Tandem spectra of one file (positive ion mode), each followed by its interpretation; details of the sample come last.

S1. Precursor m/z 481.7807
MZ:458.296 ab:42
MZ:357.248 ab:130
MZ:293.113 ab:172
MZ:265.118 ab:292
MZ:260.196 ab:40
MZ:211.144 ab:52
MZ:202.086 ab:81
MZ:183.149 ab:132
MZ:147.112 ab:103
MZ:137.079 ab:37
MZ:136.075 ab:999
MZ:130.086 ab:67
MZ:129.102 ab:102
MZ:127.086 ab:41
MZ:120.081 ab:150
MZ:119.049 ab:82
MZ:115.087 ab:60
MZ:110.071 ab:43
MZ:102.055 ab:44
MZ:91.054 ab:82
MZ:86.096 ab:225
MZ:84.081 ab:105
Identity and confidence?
Low-mass fragments fit 147.112 C6H15N2O2+, 136.075 C8H10NO+, 129.102 C6H13N2O+, 120.081 C8H10N+, 115.087 C5H11N2O+, 91.054 C7H7+, 86.096 C5H12N+, 84.081 C5H10N+. Formula: undetermined. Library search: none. RT = 2.3 min

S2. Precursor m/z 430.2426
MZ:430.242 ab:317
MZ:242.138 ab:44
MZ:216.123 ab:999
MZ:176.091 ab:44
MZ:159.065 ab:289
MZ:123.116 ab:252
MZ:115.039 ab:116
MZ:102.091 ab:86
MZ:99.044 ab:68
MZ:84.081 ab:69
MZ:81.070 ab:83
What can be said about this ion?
Likely COC(=O)CCC(=O)OCCN1C(C)(C)CC(OC(=O)CCC(=O)OC)CC1(C)C (C21H35NO8, [M+H]+). Likely class: Carboxylic acids and derivatives. RT = 2.4 min.
Fragment ions: m/z 81.070 C6H9+; m/z 84.081 C5H10N+ tetrahydropyridinium (piperidine type); m/z 99.044 C5H7O2+; m/z 102.091 C5H12NO+; m/z 115.039 C5H7O3+ from *C(=O)CCC(=O)OC; m/z 123.116 C9H15+; m/z 159.065 C7H11O4+ from *CCOC(=O)CCC(=O)OC; m/z 176.091 C7H14NO4+; m/z 216.123 C10H18NO4+; m/z 242.138 C12H20NO4+ loss of C9H16O4; m/z 430.242 precursor
Ranked candidates for C21H35NO8 [M+H]+: COC(=O)CCC(=O)OCCN1C(C)(C)CC(OC(=O)CCC(=O)OC)CC1(C)C 0.78; something else 0.22

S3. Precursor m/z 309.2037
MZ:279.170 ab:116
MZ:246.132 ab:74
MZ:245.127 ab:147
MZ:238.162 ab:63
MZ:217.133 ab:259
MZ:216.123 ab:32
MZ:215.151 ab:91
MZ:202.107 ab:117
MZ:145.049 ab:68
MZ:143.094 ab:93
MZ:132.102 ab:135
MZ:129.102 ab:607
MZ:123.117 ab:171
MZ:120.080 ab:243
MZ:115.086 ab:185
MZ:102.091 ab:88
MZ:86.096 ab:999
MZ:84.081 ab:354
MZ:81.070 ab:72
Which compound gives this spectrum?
Low-mass fragments fit 132.102 C6H14NO2+, 129.102 C6H13N2O+, 123.117 C9H15+, 120.080 C8H10N+, 115.086 C5H11N2O+, 102.091 C5H12NO+, 86.096 C5H12N+, 84.081 C5H10N+, 81.070 C6H9+. Formula: undetermined. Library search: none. RT = 2.4 min

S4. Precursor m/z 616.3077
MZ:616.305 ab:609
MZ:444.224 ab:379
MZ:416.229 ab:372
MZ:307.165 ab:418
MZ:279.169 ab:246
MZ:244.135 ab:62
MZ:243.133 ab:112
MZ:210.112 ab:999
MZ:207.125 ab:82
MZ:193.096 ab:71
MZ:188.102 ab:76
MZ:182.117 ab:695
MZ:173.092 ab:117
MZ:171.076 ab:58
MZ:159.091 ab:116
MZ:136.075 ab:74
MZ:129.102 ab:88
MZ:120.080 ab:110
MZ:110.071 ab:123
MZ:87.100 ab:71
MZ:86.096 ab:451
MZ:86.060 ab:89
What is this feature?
Best ion formula, uncertain: C29H42N7O8+. Another ion of the same compound would help confirm this. RT = 2.4 min.
Fragment ions: m/z 86.060 C4H8NO+; m/z 86.096 C5H12N+; m/z 110.071 C5H8N3+; m/z 120.080 C8H10N+; m/z 129.102 C6H13N2O+; m/z 136.075 C8H10NO+; m/z 159.091 C10H11N2+; m/z 171.076 C7H11N2O3+; m/z 173.092 C7H13N2O3+; m/z 182.117 C10H16NO2+; m/z 188.102 C7H14N3O3+; m/z 193.096 C10H13N2O2+; m/z 207.125 C10H15N4O+; m/z 210.112 C11H16NO3+; m/z 243.133 C11H19N2O4+; m/z 279.169 C15H23N2O3+; m/z 444.224 C22H30N5O5+ loss of C7H12N2O3; m/z 616.305 precursor

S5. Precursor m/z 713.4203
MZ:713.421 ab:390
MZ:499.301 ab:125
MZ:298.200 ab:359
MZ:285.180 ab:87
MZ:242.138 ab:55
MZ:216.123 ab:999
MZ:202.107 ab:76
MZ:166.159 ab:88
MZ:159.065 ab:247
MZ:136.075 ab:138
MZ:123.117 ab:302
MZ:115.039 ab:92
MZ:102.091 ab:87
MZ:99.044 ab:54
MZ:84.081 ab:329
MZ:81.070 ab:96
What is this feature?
Best ion formula, uncertain: C36H61N2O12+. RT = 2.5 min.
Fragment ions: m/z 81.070 C6H9+; m/z 84.081 C5H10N+; m/z 99.044 C5H7O2+; m/z 102.091 C5H12NO+; m/z 115.039 C5H7O3+; m/z 123.117 C9H15+; m/z 136.075 C8H10NO+; m/z 159.065 C7H11O4+; m/z 166.159 C11H20N+; m/z 202.107 C9H16NO4+; m/z 216.123 C10H18NO4+; m/z 242.138 C12H20NO4+; m/z 285.180 C14H25N2O4+; m/z 298.200 C16H28NO4+; m/z 499.301 C25H43N2O8+; m/z 713.421 precursor

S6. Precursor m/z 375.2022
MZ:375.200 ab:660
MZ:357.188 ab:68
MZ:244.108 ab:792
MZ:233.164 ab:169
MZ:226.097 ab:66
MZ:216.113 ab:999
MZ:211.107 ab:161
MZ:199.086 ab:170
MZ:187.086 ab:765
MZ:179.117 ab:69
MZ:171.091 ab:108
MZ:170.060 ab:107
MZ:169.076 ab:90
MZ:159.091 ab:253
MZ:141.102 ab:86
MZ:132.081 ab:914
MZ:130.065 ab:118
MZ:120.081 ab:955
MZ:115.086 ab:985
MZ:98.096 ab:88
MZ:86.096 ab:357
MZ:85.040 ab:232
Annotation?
Tentatively CC(C)CC(NC(=O)C(Cc1c[nH]c2ccccc12)NC(=O)CN)C(=O)O or a related isomer (C19H26N4O4, [M+H]+). RT = 2.5 min.
Fragment ions: m/z 85.040 C3H5N2O+; m/z 86.096 C5H12N+; m/z 98.096 C6H12N+; m/z 115.086 C5H11N2O+; m/z 120.081 C8H10N+; m/z 130.065 C9H8N+; m/z 132.081 C9H10N+; m/z 141.102 C7H13N2O+; m/z 159.091 C10H11N2+; m/z 169.076 C11H9N2+; m/z 170.060 C11H8NO+; m/z 171.091 C11H11N2+; m/z 179.117 C10H15N2O+ loss of C9H12N2O3; m/z 187.086 C11H11N2O+ loss of C8H16N2O3; m/z 199.086 C12H11N2O+ loss of C7H16N2O3; m/z 211.107 C10H15N2O3+ loss of C9H12N2O; m/z 216.113 C12H14N3O+ loss of C7H13NO3; m/z 226.097 C13H12N3O+ loss of C6H15NO3; m/z 233.164 C14H21N2O+ loss of C5H6N2O3; m/z 244.108 C13H14N3O2+ loss of C6H13NO2; m/z 375.200 precursor

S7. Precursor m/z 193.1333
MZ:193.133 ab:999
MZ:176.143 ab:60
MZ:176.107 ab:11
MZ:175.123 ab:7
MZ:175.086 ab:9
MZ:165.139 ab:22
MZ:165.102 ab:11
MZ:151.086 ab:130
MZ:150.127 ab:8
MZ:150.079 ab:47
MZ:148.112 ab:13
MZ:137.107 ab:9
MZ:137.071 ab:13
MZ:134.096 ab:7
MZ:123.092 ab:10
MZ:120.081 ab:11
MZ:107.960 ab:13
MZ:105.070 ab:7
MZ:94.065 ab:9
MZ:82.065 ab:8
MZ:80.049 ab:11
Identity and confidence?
Ion C11H17N2O+, likely [M+H]+ of C11H16N2O; structure open. RT = 2.5 min.
Fragment ions: m/z 80.049 C5H6N+ loss of C6H11NO; m/z 82.065 C5H8N+ loss of C6H9NO; m/z 94.065 C6H8N+ loss of C5H9NO; m/z 105.070 C8H9+ loss of C3H8N2O; m/z 120.081 C8H10N+ loss of C3H7NO; m/z 123.092 C7H11N2+ loss of C4H6O; m/z 134.096 C9H12N+ loss of C2H5NO; m/z 137.071 C7H9N2O+ loss of C4H8; m/z 137.107 C8H13N2+ loss of C3H4O; m/z 148.112 C10H14N+ loss of CH3NO; m/z 150.079 C8H10N2O+•; m/z 150.127 C10H16N+ loss of HNCO; m/z 151.086 C8H11N2O+ loss of C3H6; m/z 165.102 C9H13N2O+ loss of C2H4; m/z 165.139 C10H17N2+ loss of CO; m/z 175.123 C11H15N2+ loss of H2O; m/z 176.107 C11H14NO+ loss of NH3; m/z 193.133 precursor
Ranked candidates for C11H16N2O [M+H]+: Le-pyrrolopyrazine B, CC(C)Cc1ncc2n(c1=O)CCC2 0.20; 3-propan-2-yl-3,4,6,7-tetrahydro-1H-quinoxalin-2-one, CC(C)C1NC2=CCCC=C2NC1=O 0.03; something else 0.77

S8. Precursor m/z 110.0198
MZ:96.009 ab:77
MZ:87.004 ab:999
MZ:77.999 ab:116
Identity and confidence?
Probably not a sample metabolite as such: magnesium adduct ion, MgC2H4N3O+. This scan alone may not settle the call. RT = 2.5 min

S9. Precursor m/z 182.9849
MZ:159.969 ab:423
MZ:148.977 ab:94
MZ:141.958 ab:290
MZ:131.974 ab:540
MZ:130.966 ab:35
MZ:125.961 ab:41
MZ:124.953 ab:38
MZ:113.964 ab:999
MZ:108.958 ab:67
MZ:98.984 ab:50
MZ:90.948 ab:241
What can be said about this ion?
Likely inorganic or metal-containing ion. RT = 2.6 min

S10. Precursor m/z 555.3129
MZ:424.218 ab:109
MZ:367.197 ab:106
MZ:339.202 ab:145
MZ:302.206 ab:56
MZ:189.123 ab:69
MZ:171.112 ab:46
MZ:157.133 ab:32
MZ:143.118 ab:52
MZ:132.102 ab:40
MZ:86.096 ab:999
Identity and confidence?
Ion C25H43N6O8+, likely [M+H]+ of C25H42N6O8; structure open. RT = 2.6 min.
Fragment ions: m/z 86.096 C5H12N+; m/z 143.118 C7H15N2O+; m/z 171.112 C8H15N2O2+; m/z 189.123 C8H17N2O3+; m/z 302.206 C14H28N3O4+; m/z 367.197 C17H27N4O5+ loss of C8H16N2O3; m/z 424.218 C19H30N5O6+ loss of C6H13NO2

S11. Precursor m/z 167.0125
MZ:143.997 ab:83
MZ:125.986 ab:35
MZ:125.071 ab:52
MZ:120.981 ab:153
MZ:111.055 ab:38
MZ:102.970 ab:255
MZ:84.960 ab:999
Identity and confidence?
Likely inorganic or metal-containing ion. RT = 2.6 min

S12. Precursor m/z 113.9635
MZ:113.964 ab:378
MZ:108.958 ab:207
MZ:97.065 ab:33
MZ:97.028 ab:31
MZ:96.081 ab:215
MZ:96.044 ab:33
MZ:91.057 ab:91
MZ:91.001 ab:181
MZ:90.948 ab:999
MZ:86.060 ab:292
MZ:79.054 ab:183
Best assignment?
Formula: undetermined. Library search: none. RT = 2.6 min

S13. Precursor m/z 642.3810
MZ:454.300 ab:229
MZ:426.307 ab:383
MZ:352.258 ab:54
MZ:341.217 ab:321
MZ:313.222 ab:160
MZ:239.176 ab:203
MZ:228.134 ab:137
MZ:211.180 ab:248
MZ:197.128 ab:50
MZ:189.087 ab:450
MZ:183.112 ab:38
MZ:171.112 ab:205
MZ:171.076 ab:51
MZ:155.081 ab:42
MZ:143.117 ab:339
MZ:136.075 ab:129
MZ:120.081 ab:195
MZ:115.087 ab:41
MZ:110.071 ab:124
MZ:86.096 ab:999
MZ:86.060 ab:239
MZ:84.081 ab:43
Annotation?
Ion C29H52N7O9+, likely [M+H]+ of C29H51N7O9; structure open. Likely class: Carboxylic acids and derivatives. RT = 2.7 min.
Fragment ions: m/z 84.081 C5H10N+; m/z 86.060 C4H8NO+; m/z 86.096 C5H12N+; m/z 110.071 C5H8N3+; m/z 115.087 C5H11N2O+; m/z 120.081 C8H10N+; m/z 136.075 C8H10NO+; m/z 143.117 C7H15N2O+; m/z 155.081 C7H11N2O2+; m/z 171.076 C7H11N2O3+; m/z 171.112 C8H15N2O2+; m/z 189.087 C7H13N2O4+; m/z 197.128 C10H17N2O2+; m/z 211.180 C12H23N2O+; m/z 228.134 C10H18N3O3+; m/z 239.176 C13H23N2O2+; m/z 313.222 C15H29N4O3+; m/z 352.258 C19H34N3O3+

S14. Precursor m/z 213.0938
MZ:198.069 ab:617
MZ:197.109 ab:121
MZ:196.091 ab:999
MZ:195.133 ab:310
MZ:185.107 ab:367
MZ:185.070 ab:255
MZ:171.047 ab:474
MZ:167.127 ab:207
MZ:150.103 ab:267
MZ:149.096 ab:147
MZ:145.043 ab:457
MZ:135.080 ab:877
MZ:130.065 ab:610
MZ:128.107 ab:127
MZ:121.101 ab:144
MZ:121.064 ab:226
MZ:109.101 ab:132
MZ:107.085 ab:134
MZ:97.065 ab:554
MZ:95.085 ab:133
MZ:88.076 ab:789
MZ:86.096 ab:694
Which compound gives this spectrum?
Precursor loses C3H6 to 171.047. Low-mass fragments fit 121.101 C9H13+, 109.101 C8H13+, 107.085 C8H11+, 97.065 C6H9O+, 95.085 C7H11+, 88.076 C4H10NO+. Formula: undetermined. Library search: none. RT = 2.7 min

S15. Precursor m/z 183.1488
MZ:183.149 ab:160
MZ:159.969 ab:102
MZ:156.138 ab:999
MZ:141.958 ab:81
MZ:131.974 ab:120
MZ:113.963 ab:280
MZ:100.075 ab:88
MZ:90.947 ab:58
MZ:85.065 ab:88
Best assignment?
Ion C10H19N2O+, likely [M+H]+ of C10H18N2O; structure open. RT = 2.7 min.
Fragment ions: m/z 85.065 C5H9O+ loss of C5H10N2; m/z 100.075 C5H10NO+ loss of C5H9N; m/z 156.138 C9H18NO+ loss of HCN; m/z 183.149 precursor

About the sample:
Organism or sample type: Homo sapiens
Mass spectrometer: Q Exactive
Sample: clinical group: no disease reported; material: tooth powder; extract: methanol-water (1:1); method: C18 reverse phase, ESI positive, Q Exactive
Data set: phase2 1000 teeth
MassIVE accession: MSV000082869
